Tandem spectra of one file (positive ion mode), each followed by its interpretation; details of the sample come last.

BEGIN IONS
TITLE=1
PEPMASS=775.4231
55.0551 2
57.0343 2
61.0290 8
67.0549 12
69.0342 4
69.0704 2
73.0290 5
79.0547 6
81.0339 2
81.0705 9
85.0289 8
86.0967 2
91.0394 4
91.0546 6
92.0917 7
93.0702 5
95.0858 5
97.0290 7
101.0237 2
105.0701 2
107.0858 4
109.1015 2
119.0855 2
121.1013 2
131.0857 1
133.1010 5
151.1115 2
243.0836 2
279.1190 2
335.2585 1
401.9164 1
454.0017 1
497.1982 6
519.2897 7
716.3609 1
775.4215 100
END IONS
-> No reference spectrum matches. No confident formula. Fragments with one fitting formula: 133.1010 C10H13+, 131.0857 C10H11+, 121.1013 C9H13+, 119.0855 C9H11+, 109.1015 C8H13+, 107.0858 C8H11+, 105.0701 C8H9+, 101.0237 C4H5O3+, 97.0290 C5H5O2+, 95.0858 C7H11+, 93.0702 C7H9+, 91.0546 C7H7+, 91.0394 C3H7O3+, 86.0967 C5H12N+, 85.0289 C4H5O2+, 81.0705 C6H9+, 81.0339 C5H5O+, 79.0547 C6H7+, 73.0290 C3H5O2+, 69.0704 C5H9+, 69.0342 C4H5O+, 67.0549 C5H7+, 61.0290 C2H5O2+. Often a marker: 91.0546 (benzyl or tropylium), 86.0967 (leucine or isoleucine immonium); isomers are possible. CE 27.5.

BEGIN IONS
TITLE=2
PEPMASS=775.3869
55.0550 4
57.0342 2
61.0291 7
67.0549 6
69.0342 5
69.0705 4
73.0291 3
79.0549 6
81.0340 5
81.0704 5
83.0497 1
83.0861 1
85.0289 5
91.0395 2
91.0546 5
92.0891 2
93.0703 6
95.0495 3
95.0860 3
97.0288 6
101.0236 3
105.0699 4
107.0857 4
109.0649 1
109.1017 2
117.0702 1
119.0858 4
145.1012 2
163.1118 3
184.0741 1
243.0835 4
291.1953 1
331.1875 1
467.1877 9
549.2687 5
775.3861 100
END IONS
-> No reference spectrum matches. No confident formula. Fragments with one fitting formula: 163.1118 C11H15O+, 145.1012 C11H13+, 119.0858 C9H11+, 117.0702 C9H9+, 109.1017 C8H13+, 109.0649 C7H9O+, 107.0857 C8H11+, 105.0699 C8H9+, 101.0236 C4H5O3+, 97.0288 C5H5O2+, 95.0860 C7H11+, 95.0495 C6H7O+, 93.0703 C7H9+, 91.0546 C7H7+, 91.0395 C3H7O3+, 85.0289 C4H5O2+, 83.0861 C6H11+, 83.0497 C5H7O+, 81.0704 C6H9+, 81.0340 C5H5O+, 79.0549 C6H7+, 73.0291 C3H5O2+, 69.0705 C5H9+, 69.0342 C4H5O+, 67.0549 C5H7+, 61.0291 C2H5O2+. Often a marker: 91.0546 (benzyl or tropylium); isomers are possible. CE 27.5.

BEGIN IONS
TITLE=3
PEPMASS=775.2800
65.0392 3
69.0342 3
78.0471 3
85.0289 5 C4H5O2+
91.0546 6 C7H7+
92.0888 2
95.0495 2
97.0287 2
105.0336 2
107.0492 3
115.0544 5 C9H7+
117.0700 9 C9H9+
119.0491 3
123.0440 8 C7H7O2+
124.0518 4
137.0596 7 C8H9O2+
145.0647 15 C10H9O+
147.0439 7 C9H7O2+
151.0386 2
152.0465 3
155.0601 5
167.0700 100 C9H11O3+
171.0651 3
173.0595 22 C11H9O2+
181.0492 52 C9H9O4+
203.0697 3
205.0853 5 C12H13O3+
233.0802 5 C13H13O4+
235.0959 4 C13H15O4+
297.1107 2
357.1323 5
385.1273 15 C21H21O7+
387.1422 3
417.1537 12 C22H25O8+
613.2253 7
775.2788 21 C38H47O17+ precursor
END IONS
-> C38H47O17+; most likely C38H46O17 as [M+H]+. No structure assigned. Likely class: Lignan glycosides. Estimated probability 0.81. CE 27.5.

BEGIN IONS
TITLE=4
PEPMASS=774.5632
60.0816 9 C3H10N+
71.0736 6
86.0969 49 C5H12N+
98.9846 4 H4O4P+
104.1075 4 C5H14NO+
124.9998 35 C2H6O4P+
184.0730 100 C5H15NO4P+
756.5515 11
END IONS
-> C42H81NO9P+; most likely C42H80NO9P as [M+H]+. No structure assigned. Likely class: Glycerophospholipids. Estimated probability 0.87. CE 27.5.

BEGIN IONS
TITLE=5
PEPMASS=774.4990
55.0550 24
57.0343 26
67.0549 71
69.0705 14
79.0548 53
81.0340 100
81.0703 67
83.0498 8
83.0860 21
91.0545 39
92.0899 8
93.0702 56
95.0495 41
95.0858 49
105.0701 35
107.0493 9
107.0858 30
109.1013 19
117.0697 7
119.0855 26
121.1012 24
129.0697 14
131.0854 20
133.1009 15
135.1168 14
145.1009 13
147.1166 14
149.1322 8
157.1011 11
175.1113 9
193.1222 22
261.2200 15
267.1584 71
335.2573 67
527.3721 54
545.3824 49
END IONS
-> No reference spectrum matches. No confident formula. Fragments with one fitting formula: 157.1011 C12H13+, 149.1322 C11H17+, 147.1166 C11H15+, 145.1009 C11H13+, 135.1168 C10H15+, 133.1009 C10H13+, 131.0854 C10H11+, 129.0697 C10H9+, 121.1012 C9H13+, 119.0855 C9H11+, 117.0697 C9H9+, 109.1013 C8H13+, 107.0858 C8H11+, 107.0493 C7H7O+, 105.0701 C8H9+, 95.0858 C7H11+, 95.0495 C6H7O+, 93.0702 C7H9+, 91.0545 C7H7+, 83.0860 C6H11+, 83.0498 C5H7O+, 81.0703 C6H9+, 81.0340 C5H5O+, 79.0548 C6H7+, 69.0705 C5H9+, 67.0549 C5H7+. Often a marker: 91.0545 (benzyl or tropylium); isomers are possible. CE 27.5.

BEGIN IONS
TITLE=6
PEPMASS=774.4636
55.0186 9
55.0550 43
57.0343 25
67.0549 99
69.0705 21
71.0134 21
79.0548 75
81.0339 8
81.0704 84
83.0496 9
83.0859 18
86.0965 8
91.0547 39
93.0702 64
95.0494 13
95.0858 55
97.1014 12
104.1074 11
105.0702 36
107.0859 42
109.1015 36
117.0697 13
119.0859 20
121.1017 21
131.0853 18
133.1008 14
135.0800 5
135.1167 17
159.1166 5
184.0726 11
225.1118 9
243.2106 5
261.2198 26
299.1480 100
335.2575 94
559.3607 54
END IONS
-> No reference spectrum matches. No confident formula. Fragments with one fitting formula: 159.1166 C12H15+, 135.1167 C10H15+, 133.1008 C10H13+, 131.0853 C10H11+, 121.1017 C9H13+, 119.0859 C9H11+, 117.0697 C9H9+, 109.1015 C8H13+, 107.0859 C8H11+, 105.0702 C8H9+, 104.1074 C5H14NO+, 97.1014 C7H13+, 95.0858 C7H11+, 95.0494 C6H7O+, 93.0702 C7H9+, 91.0547 C7H7+, 86.0965 C5H12N+, 83.0859 C6H11+, 83.0496 C5H7O+, 81.0704 C6H9+, 81.0339 C5H5O+, 79.0548 C6H7+, 71.0134 C3H3O2+, 69.0705 C5H9+, 67.0549 C5H7+. Often a marker: 91.0547 (benzyl or tropylium); isomers are possible. CE 27.5.

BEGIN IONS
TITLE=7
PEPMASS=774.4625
55.0550 40 C4H7+
57.0343 29 C3H5O+
67.0549 85 C5H7+
69.0705 40 C5H9+
79.0547 78 C6H7+
81.0339 81 C5H5O+
81.0703 100 C6H9+
83.0495 28 C5H7O+
83.0860 36 C6H11+
85.0288 36 C4H5O2+
91.0546 77 C7H7+
93.0702 75 C7H9+
95.0495 44 C6H7O+
95.0858 38 C7H11+
105.0701 58 C8H9+
107.0493 17 C7H7O+
107.0857 38 C8H11+
117.0698 18 C9H9+
119.0856 44 C9H11+
121.1010 27 C9H13+
129.0697 19 C10H9+
131.0853 31 C10H11+
133.1010 30 C10H13+
145.1011 17 C11H13+
147.1165 26 C11H15+
157.1005 21 C12H13+
175.1113 22 C12H15O+
193.1220 41 C12H17O2+
211.1325 45 C12H19O3+
267.1591 21 C15H23O4+
269.1742 30 C15H25O4+
275.1999 16 C18H27O2+
285.1686 52
461.2882 31
479.2994 83 C27H43O7+
559.3638 22
END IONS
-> C39H68NO14+; most likely C39H64O14 as [M+NH4]+. No structure assigned. Estimated probability 0.81. CE 27.5.

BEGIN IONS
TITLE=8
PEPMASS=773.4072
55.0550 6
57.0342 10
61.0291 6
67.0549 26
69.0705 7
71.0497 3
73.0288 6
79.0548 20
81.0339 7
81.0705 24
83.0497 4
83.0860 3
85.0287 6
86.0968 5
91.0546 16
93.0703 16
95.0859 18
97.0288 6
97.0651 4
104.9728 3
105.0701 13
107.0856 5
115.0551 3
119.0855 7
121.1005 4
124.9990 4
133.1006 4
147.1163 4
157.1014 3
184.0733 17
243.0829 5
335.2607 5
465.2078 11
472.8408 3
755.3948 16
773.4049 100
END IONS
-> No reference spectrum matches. No confident formula. Fragments with one fitting formula: 157.1014 C12H13+, 119.0855 C9H11+, 107.0856 C8H11+, 105.0701 C8H9+, 97.0651 C6H9O+, 97.0288 C5H5O2+, 95.0859 C7H11+, 93.0703 C7H9+, 91.0546 C7H7+, 86.0968 C5H12N+, 85.0287 C4H5O2+, 83.0860 C6H11+, 83.0497 C5H7O+, 81.0705 C6H9+, 81.0339 C5H5O+, 79.0548 C6H7+, 73.0288 C3H5O2+, 71.0497 C4H7O+, 69.0705 C5H9+, 67.0549 C5H7+, 57.0342 C3H5O+. Often a marker: 91.0546 (benzyl or tropylium); isomers are possible. CE 27.5.

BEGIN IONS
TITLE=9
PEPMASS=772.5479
60.0816 7 C3H10N+
71.0735 4
86.0969 49 C5H12N+
98.9845 3
104.1072 2
124.9998 33 C2H6O4P+
184.0731 100 C5H15NO4P+
772.5443 12 C42H79NO9P+ precursor
END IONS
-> Probably PC 34:3;O, C42H78NO9P, as [M+H]+. Estimated probability 0.87. CE 27.5.

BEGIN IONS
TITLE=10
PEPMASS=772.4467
55.0186 18 C3H3O+
55.0550 44 C4H7+
57.0342 29 C3H5O+
67.0549 71 C5H7+
69.0705 26 C5H9+
79.0547 71 C6H7+
81.0340 34 C5H5O+
81.0704 94 C6H9+
83.0497 25 C5H7O+
83.0860 28 C6H11+
85.0290 14 C4H5O2+
91.0546 56 C7H7+
93.0702 81 C7H9+
95.0495 26 C6H7O+
95.0858 35 C7H11+
97.0651 15 C6H9O+
105.0702 56 C8H9+
107.0493 18 C7H7O+
107.0858 49 C8H11+
109.0648 16 C7H9O+
109.1013 16 C8H13+
117.0699 25 C9H9+
119.0856 38 C9H11+
121.1011 27 C9H13+
131.0854 23 C10H11+
133.1010 36 C10H13+
135.1167 23 C10H15+
145.1010 33 C11H13+
163.1115 25 C11H15O+
269.1741 20 C15H25O4+
275.1995 13
283.1534 65 C15H23O5+
463.2677 21
477.2838 100 C27H41O7+
557.3458 30
575.3564 20 C33H51O8+
END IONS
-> C39H66NO14+; most likely C39H62O14 as [M+NH4]+. No structure assigned. Estimated probability 0.82. CE 27.5.

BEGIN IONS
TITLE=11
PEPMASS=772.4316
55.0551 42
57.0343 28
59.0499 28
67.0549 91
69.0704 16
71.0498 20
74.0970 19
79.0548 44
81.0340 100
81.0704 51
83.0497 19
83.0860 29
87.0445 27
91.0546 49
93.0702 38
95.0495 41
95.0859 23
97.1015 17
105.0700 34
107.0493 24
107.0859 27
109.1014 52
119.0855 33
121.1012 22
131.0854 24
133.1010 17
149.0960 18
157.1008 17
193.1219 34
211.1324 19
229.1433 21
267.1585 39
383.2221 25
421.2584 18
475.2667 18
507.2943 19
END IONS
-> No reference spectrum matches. No confident formula. Fragments with one fitting formula: 157.1008 C12H13+, 149.0960 C10H13O+, 133.1010 C10H13+, 131.0854 C10H11+, 121.1012 C9H13+, 119.0855 C9H11+, 109.1014 C8H13+, 107.0859 C8H11+, 107.0493 C7H7O+, 105.0700 C8H9+, 97.1015 C7H13+, 95.0859 C7H11+, 95.0495 C6H7O+, 93.0702 C7H9+, 91.0546 C7H7+, 87.0445 C4H7O2+, 83.0860 C6H11+, 83.0497 C5H7O+, 81.0704 C6H9+, 81.0340 C5H5O+, 79.0548 C6H7+, 74.0970 C4H12N+, 71.0498 C4H7O+, 69.0704 C5H9+, 67.0549 C5H7+. Often a marker: 91.0546 (benzyl or tropylium); isomers are possible. CE 27.5.

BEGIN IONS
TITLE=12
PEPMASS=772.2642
67.0548 4
69.0340 4 C4H5O+
81.0339 21 C5H5O+
81.0702 1
83.0496 1
91.0545 9 C7H7+
92.0904 2
93.0699 2
97.0285 7 C5H5O2+
99.0442 4 C5H7O2+
105.0338 4
105.0700 2
107.0857 1
109.0286 44 C6H5O2+
109.1015 2
119.0492 23 C8H7O+
119.0855 2
121.0644 1
127.0390 12 C6H7O3+
133.1008 1
139.0390 1
147.0438 100 C9H7O2+
169.0494 22 C8H9O4+
175.1472 2
181.1220 1
229.0703 1
255.0634 1
273.0752 3
315.0856 15 C17H15O6+
435.1273 5
END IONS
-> C34H46NO19+; most likely C34H42O19 as [M+NH4]+. No structure assigned. Estimated probability 0.82. CE 27.5.

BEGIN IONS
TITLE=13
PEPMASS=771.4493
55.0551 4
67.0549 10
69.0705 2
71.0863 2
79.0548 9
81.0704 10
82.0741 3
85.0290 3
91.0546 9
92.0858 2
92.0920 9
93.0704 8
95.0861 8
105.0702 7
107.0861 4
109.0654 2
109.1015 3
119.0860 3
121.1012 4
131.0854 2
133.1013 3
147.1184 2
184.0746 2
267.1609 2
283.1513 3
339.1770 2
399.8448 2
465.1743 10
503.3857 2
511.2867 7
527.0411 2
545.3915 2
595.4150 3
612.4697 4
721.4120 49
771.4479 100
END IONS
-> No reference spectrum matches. No confident formula. Fragments with one fitting formula: 133.1013 C10H13+, 121.1012 C9H13+, 119.0860 C9H11+, 109.1015 C8H13+, 107.0861 C8H11+, 105.0702 C8H9+, 95.0861 C7H11+, 93.0704 C7H9+, 91.0546 C7H7+, 85.0290 C4H5O2+, 81.0704 C6H9+, 79.0548 C6H7+, 67.0549 C5H7+. Often a marker: 91.0546 (benzyl or tropylium); isomers are possible. CE 27.5.

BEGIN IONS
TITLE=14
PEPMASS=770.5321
60.0815 9 C3H10N+
71.0735 6
79.0545 1
81.0703 1
86.0969 50 C5H12N+
92.0878 3
98.9845 5 H4O4P+
104.1071 5 C5H14NO+
124.9998 40 C2H6O4P+
184.0731 100 C5H15NO4P+
770.5307 13 C42H77NO9P+ precursor
END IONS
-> A weak lead: PC 34:4;O, C42H76NO9P, [M+H]+. Estimated probability 0.69. CE 27.5.

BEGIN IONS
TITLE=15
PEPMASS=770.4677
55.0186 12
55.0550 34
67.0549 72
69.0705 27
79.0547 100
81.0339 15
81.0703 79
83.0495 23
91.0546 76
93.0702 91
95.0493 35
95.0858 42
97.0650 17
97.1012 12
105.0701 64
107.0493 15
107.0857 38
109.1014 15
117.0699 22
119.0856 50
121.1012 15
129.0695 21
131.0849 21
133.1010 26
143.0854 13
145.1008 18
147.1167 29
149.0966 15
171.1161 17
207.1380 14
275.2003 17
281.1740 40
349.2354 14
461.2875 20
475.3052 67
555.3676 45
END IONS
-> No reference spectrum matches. No confident formula. Fragments with one fitting formula: 149.0966 C10H13O+, 147.1167 C11H15+, 145.1008 C11H13+, 143.0854 C11H11+, 133.1010 C10H13+, 129.0695 C10H9+, 121.1012 C9H13+, 119.0856 C9H11+, 117.0699 C9H9+, 109.1014 C8H13+, 107.0857 C8H11+, 107.0493 C7H7O+, 105.0701 C8H9+, 97.1012 C7H13+, 97.0650 C6H9O+, 95.0858 C7H11+, 95.0493 C6H7O+, 93.0702 C7H9+, 91.0546 C7H7+, 83.0495 C5H7O+, 81.0703 C6H9+, 81.0339 C5H5O+, 79.0547 C6H7+, 69.0705 C5H9+, 67.0549 C5H7+. Often a marker: 91.0546 (benzyl or tropylium); isomers are possible. CE 27.5.

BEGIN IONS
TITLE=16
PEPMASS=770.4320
55.0186 22 C3H3O+
55.0551 50 C4H7+
57.0343 20 C3H5O+
67.0549 82 C5H7+
69.0705 21 C5H9+
79.0548 60 C6H7+
81.0340 17 C5H5O+
81.0704 98 C6H9+
83.0497 31 C5H7O+
83.0861 16 C6H11+
85.0289 16 C4H5O2+
91.0546 85 C7H7+
93.0701 78 C7H9+
95.0497 22 C6H7O+
95.0859 29 C7H11+
105.0702 67 C8H9+
107.0494 18 C7H7O+
107.0858 59 C8H11+
109.0651 17 C7H9O+
109.1013 79 C8H13+
117.0701 17 C9H9+
119.0856 25 C9H11+
121.0647 19 C8H9O+
131.0856 23 C10H11+
133.1010 93 C10H13+
135.1168 16 C10H15+
145.1016 25 C11H13+
151.1112 34 C10H15O+
163.1113 29 C11H15O+
253.1431 100 C14H21O4+
273.1833 20
283.1535 70 C15H23O5+
291.1956 20 C18H27O3+
365.2317 32 C21H33O5+
479.2626 59
573.3414 80 C33H49O8+
END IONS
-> C39H64NO14+; most likely C39H60O14 as [M+NH4]+. No structure assigned. Estimated probability 0.77. CE 27.5.

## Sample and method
Organism listed for the study: Prunus persica
Instrument: Q Exactive
Dataset: Reference metabolome of Prunus persica, several tissues, redundant spectra removed
